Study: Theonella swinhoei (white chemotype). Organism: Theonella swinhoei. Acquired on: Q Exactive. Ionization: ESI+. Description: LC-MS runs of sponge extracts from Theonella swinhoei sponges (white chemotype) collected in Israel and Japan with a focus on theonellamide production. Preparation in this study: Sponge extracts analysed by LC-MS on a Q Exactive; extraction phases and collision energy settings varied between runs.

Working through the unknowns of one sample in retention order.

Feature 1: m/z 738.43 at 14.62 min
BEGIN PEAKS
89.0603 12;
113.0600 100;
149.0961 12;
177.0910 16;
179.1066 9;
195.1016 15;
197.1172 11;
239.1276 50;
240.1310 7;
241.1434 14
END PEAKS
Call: By mass alone: 113.0600 C6H9O2+, 89.0603 C4H9O2+. No formula scored well. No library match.

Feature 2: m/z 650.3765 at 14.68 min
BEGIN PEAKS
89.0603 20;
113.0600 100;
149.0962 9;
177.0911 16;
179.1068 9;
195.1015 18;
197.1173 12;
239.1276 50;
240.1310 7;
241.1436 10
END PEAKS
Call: By mass alone: 113.0600 C6H9O2+, 89.0603 C4H9O2+. Possible markers: 89.0603 (polyethylene glycol unit). No formula scored well. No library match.

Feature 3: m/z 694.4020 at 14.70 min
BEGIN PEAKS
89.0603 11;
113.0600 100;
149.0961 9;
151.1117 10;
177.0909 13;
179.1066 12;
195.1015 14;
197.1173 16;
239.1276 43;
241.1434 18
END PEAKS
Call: By mass alone: 113.0600 C6H9O2+, 89.0603 C4H9O2+. No formula scored well. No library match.

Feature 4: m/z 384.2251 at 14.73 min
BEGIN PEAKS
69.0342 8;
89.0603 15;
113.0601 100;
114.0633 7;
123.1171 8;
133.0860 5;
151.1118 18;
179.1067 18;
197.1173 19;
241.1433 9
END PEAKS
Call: By mass alone: 123.1171 C9H15+, 113.0601 C6H9O2+, 89.0603 C4H9O2+, 69.0342 C4H5O+. Possible markers: 89.0603 (polyethylene glycol unit). No formula scored well. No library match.

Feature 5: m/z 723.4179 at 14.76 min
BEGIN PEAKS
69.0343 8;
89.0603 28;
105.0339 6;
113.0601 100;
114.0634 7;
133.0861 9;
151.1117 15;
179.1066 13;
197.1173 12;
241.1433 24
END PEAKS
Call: By mass alone: 113.0601 C6H9O2+, 89.0603 C4H9O2+, 69.0343 C4H5O+. Possible markers: 89.0603 (polyethylene glycol unit). No formula scored well. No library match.

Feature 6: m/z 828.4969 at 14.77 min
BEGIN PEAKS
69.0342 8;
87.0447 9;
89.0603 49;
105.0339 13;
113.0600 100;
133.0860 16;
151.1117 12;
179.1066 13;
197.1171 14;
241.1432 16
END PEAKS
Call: By mass alone: 113.0600 C6H9O2+, 89.0603 C4H9O2+, 87.0447 C4H7O2+, 69.0342 C4H5O+. Possible markers: 89.0603 (polyethylene glycol unit). No formula scored well. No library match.

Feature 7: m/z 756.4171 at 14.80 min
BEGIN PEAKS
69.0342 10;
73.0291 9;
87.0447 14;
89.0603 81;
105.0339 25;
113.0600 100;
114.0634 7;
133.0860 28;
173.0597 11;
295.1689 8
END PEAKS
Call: By mass alone: 113.0600 C6H9O2+, 89.0603 C4H9O2+, 87.0447 C4H7O2+, 73.0291 C3H5O2+, 69.0342 C4H5O+. Possible markers: 89.0603 (polyethylene glycol unit). No formula scored well. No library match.

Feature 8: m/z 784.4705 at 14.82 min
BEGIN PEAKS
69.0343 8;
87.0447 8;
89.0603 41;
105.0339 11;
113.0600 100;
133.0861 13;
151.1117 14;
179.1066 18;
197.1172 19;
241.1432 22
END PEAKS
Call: By mass alone: 113.0600 C6H9O2+, 89.0603 C4H9O2+, 87.0447 C4H7O2+, 69.0343 C4H5O+. Possible markers: 89.0603 (polyethylene glycol unit). No formula scored well. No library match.

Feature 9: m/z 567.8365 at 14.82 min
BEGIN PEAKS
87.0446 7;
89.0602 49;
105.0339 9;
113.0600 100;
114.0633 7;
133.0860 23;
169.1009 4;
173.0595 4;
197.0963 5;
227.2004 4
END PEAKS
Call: By mass alone: 113.0600 C6H9O2+, 89.0602 C4H9O2+, 87.0446 C4H7O2+. Possible markers: 89.0602 (polyethylene glycol unit). No formula scored well. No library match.

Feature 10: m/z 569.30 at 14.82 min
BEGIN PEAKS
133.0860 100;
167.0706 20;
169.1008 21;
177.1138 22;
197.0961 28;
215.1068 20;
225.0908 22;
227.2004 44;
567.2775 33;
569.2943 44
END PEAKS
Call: No formula scored well. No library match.

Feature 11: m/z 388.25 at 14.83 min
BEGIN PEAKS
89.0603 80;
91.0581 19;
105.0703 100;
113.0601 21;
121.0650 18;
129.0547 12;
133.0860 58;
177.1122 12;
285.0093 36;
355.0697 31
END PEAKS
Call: Reads as siloxane background ion. This scan alone may not settle the call.

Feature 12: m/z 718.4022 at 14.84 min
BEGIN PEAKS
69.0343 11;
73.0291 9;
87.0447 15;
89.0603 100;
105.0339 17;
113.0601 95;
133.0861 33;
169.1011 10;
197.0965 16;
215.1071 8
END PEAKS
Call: By mass alone: 113.0601 C6H9O2+, 89.0603 C4H9O2+, 87.0447 C4H7O2+, 73.0291 C3H5O2+, 69.0343 C4H5O+. Possible markers: 89.0603 (polyethylene glycol unit). No formula scored well. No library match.

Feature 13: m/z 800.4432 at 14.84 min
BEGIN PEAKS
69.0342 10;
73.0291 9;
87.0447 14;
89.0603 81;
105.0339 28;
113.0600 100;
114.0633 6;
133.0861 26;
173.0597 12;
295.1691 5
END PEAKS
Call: By mass alone: 113.0600 C6H9O2+, 89.0603 C4H9O2+, 87.0447 C4H7O2+, 73.0291 C3H5O2+, 69.0342 C4H5O+. Possible markers: 89.0603 (polyethylene glycol unit). No formula scored well. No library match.

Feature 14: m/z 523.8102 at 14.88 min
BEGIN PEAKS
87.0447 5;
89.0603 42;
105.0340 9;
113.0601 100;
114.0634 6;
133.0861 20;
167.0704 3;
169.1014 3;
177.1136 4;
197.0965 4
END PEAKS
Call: By mass alone: 113.0601 C6H9O2+, 89.0603 C4H9O2+, 87.0447 C4H7O2+. Possible markers: 89.0603 (polyethylene glycol unit). No formula scored well. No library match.

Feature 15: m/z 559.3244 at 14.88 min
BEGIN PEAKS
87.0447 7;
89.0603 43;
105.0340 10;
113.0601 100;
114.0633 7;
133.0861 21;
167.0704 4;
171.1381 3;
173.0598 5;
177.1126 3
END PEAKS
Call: By mass alone: 113.0601 C6H9O2+, 89.0603 C4H9O2+, 87.0447 C4H7O2+. Possible markers: 89.0603 (polyethylene glycol unit). No formula scored well. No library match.
